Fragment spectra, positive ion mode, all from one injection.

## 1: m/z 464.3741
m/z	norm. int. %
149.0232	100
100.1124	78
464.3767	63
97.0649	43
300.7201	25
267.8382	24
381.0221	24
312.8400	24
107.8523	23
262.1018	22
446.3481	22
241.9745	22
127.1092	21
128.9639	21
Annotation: Best ion formula, uncertain: C28H50NO4+. This scan alone may not settle the call. RT = 37.5 min

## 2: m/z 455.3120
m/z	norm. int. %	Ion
455.3130	100	C27H44NaO4+ (precursor)
315.1562	16	C17H24NaO4+
329.1725	11	C18H26NaO4+
171.0057	3
189.0156	2	C8H6NaO4+
228.2057	2
310.2782	1
291.2314	1	C19H31O2+
167.8674	1
93.1001	1
166.1847	1
329.0483	1
Annotation: [M+Na]+ of C27H44O4; a weak lead is CC(C)CCCCCCCOC(=O)c1ccccc1C(=O)OCCCCCCC(C)C or something close to it. Likely class: Benzene and substituted derivatives. RT = 37.8 min.
Structure candidates for C27H44O4 [M+Na]+, most likely first: 30% 2-O-decyl 1-O-nonyl benzene-1,2-dicarboxylate, CCCCCCCCCCOC(=O)c1ccccc1C(=O)OCCCCCCCCC; 12% CC(C)CCCCCCCOC(=O)c1ccccc1C(=O)OCCCCCCC(C)C; 4% 1-O-decyl 2-O-(7-methyloctyl) benzene-1,2-dicarboxylate, CCCCCCCCCCOC(=O)c1ccccc1C(=O)OCCCCCCC(C)C; 3% 2-O-(8-methylnonyl) 1-O-nonyl benzene-1,2-dicarboxylate, CCCCCCCCCOC(=O)c1ccccc1C(=O)OCCCCCCCC(C)C; 51% other

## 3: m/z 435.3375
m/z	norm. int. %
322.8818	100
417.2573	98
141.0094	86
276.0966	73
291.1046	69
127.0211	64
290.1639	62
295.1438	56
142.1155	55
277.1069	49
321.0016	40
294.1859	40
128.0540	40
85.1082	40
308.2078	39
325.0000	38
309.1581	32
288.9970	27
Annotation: Not annotated. RT = 38.4 min

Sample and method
Species: Mus musculus
MS platform: LTQ Orbitrap Velos Pro
Material: lung
Method: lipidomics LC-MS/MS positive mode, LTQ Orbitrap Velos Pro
Time: 4 days
Project: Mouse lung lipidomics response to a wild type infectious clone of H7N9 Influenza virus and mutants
Keywords: omics, lipidomics, H7N9
